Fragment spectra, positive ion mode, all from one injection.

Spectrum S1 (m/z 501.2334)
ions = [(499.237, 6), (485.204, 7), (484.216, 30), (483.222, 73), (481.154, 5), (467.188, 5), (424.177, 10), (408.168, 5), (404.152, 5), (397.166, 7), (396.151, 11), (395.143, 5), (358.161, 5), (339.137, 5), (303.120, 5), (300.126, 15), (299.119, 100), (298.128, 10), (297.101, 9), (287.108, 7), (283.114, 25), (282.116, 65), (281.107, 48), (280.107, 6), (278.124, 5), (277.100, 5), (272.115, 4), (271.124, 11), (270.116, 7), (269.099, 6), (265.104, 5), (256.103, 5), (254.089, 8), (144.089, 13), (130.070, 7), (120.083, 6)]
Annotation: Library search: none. Formula candidates: C23H38N2O8P+, score 0.10. Neutral losses: H2O to 483.222. Retention 679 s.

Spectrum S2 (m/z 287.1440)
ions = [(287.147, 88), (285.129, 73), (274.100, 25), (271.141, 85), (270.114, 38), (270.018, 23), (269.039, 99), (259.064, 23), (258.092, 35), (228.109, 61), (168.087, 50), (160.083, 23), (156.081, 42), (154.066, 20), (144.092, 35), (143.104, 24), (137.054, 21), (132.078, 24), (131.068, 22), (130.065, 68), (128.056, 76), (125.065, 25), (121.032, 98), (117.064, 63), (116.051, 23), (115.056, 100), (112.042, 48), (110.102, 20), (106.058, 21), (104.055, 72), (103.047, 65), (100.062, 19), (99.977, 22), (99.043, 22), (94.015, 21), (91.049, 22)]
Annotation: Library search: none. No formula scored well. Neutral losses: NH3 to 270.114. By mass alone: 117.064 C4H9N2O2+. Retention 706 s.

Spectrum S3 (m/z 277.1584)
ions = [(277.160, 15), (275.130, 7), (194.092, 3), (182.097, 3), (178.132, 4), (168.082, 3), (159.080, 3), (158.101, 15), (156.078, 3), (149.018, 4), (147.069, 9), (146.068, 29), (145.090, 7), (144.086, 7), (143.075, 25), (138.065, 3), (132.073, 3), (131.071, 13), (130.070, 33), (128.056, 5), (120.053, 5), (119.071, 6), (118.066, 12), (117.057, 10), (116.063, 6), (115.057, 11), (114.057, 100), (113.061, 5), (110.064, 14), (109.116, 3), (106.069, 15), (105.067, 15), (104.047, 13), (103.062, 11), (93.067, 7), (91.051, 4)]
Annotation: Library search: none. Formula candidates: C12H25N2O3S+, score 0.33. By mass alone: 114.057 C5H8NO2+. Retention 709 s.

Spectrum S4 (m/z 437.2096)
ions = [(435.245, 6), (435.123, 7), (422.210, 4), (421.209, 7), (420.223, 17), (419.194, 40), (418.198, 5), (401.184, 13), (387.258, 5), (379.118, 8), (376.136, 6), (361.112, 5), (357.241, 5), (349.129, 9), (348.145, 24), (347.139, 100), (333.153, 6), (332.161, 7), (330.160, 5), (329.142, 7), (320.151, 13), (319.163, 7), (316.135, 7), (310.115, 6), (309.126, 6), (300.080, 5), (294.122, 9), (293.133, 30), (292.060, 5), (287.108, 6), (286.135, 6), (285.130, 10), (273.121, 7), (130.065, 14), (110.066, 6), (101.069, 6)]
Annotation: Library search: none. Formula candidates: C25H29N2O5+, score 0.23. Neutral losses: 2 H2O to 401.184. Retention 715 s.

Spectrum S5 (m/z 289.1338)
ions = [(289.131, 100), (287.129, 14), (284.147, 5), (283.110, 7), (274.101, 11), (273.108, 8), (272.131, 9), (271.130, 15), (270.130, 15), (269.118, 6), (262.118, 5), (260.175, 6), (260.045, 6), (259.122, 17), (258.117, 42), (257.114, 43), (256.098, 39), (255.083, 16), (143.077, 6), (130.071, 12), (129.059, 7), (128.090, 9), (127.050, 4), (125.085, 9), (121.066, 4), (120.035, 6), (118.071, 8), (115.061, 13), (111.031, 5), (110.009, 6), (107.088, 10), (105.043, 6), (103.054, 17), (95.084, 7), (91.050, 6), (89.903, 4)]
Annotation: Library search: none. No formula scored well. Neutral losses: C6H10O4 to 143.077. By mass alone: 107.088 C8H11+. Retention 688 s.

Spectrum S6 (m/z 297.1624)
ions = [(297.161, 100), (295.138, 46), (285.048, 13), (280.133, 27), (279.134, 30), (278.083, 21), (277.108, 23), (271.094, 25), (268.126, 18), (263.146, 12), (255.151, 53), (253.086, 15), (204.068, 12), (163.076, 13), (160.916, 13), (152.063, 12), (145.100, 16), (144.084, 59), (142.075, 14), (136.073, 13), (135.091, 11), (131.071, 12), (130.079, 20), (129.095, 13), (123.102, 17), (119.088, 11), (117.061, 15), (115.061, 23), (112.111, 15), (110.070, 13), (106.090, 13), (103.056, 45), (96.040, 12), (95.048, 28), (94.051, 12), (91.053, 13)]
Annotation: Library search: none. No formula scored well. Neutral losses: NH3 to 280.133, C2H2O to 255.151. By mass alone: 112.111 C7H14N+. Retention 717 s.

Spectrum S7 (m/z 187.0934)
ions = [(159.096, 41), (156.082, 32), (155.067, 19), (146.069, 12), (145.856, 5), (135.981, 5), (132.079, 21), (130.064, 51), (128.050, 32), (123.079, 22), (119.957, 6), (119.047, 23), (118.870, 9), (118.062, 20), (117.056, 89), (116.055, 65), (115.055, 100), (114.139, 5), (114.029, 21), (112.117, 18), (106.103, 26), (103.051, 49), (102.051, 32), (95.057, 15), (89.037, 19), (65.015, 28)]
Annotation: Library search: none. No formula scored well. Neutral losses: CO to 159.096, CH4O to 155.067. Retention 715 s.

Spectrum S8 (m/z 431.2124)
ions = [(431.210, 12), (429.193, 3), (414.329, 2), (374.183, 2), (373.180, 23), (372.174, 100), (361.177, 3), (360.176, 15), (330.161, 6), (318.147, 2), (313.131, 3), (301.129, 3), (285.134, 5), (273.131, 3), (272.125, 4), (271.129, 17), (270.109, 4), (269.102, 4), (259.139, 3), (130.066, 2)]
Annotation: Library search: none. Formula candidates: C22H31N4O3S+, score 0.09. Retention 703 s.

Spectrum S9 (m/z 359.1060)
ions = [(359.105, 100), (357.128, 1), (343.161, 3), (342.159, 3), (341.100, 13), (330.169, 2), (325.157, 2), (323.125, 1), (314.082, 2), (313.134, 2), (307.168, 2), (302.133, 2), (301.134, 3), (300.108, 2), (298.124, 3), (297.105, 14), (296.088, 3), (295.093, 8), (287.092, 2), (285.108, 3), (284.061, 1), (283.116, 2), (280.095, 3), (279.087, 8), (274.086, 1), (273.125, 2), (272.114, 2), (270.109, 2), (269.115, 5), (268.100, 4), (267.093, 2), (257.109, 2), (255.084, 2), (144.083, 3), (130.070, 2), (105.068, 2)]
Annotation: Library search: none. Formula candidates: C12H20N2NaO9+, score 0.19; C18H19N2O4S+, score 0.10. Neutral losses: CH3NO to 314.082. Retention 681 s.

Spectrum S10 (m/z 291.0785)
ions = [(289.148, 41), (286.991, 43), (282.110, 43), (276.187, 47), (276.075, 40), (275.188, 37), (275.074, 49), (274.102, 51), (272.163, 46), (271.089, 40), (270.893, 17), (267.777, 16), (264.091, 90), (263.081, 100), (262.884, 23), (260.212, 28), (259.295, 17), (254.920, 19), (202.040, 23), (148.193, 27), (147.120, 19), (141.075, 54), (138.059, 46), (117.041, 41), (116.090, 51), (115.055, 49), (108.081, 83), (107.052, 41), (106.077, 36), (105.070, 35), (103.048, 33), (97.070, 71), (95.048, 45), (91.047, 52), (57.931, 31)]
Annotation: Ion formula C17H11N2O3+; adduct and structure open. Another ion of the same compound would help confirm this. Much of the strong signal is not assigned to this ion. Retention 721 s.

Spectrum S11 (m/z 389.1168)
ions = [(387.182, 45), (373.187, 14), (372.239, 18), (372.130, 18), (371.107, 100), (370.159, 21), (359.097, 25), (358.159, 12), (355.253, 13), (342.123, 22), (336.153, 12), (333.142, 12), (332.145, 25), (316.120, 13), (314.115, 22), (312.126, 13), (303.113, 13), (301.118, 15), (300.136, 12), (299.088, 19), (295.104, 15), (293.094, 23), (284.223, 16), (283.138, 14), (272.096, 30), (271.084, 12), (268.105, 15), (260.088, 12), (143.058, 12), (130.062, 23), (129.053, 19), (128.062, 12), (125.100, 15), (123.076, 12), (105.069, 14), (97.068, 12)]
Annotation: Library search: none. No formula scored well. Neutral losses: H2O to 371.107, C3H2O3 to 303.113. Retention 710 s.

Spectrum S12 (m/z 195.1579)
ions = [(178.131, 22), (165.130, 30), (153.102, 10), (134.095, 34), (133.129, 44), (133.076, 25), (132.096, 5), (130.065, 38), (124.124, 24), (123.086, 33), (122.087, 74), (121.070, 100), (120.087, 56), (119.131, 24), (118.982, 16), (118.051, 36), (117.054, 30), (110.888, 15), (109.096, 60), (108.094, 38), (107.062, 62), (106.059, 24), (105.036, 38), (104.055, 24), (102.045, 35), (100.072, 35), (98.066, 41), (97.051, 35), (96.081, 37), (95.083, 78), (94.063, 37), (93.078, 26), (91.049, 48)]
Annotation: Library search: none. No formula scored well. Neutral losses: NH3 to 178.131. Retention 706 s.

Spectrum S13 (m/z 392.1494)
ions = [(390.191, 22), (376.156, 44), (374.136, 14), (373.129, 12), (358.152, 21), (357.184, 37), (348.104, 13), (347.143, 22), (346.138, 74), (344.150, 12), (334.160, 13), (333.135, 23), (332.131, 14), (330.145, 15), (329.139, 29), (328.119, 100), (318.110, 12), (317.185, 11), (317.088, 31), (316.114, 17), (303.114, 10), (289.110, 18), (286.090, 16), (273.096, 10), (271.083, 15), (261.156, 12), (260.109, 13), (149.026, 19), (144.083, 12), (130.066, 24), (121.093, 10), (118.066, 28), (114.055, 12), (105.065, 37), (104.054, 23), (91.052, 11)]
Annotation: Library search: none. No formula scored well. Neutral losses: H2O to 374.136, C5H8O4 to 260.109. Retention 678 s.

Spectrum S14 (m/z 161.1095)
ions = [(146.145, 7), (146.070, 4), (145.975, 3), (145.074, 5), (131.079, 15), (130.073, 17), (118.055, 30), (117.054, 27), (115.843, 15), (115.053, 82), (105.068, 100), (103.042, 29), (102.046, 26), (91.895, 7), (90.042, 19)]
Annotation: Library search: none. Formula candidates: C10H13N2+, score 0.36. Retention 718 s.

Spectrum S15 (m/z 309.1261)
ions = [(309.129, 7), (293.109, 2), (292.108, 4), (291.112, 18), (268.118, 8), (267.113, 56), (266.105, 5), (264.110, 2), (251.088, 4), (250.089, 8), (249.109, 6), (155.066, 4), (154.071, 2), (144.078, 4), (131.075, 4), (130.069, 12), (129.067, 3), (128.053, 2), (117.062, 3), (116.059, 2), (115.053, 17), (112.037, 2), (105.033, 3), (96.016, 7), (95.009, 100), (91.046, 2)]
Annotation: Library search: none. No formula scored well. Neutral losses: H2O to 291.112, C2H2O to 267.113. Retention 690 s.

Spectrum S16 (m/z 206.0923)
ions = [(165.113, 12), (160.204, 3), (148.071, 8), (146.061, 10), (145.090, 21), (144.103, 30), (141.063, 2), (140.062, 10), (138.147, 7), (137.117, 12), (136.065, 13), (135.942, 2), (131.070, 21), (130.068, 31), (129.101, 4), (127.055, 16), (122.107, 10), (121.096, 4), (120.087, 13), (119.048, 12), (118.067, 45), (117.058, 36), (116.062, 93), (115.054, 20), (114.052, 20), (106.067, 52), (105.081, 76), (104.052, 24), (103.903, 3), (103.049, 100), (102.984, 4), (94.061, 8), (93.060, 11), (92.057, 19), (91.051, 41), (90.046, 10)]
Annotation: Tentative composition C10H12N3O2+. Retention 699 s.

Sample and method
Source: Micromonospora craterilacus
Acquired on: micrOTOF-Q II
Preparation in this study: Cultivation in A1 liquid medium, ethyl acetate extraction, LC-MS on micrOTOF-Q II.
Sample metadata: extract: ethyl acetate; medium: A1 liquid medium; material: culture extract
Study: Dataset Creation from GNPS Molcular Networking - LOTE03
Keywords: Marine, Bacteria
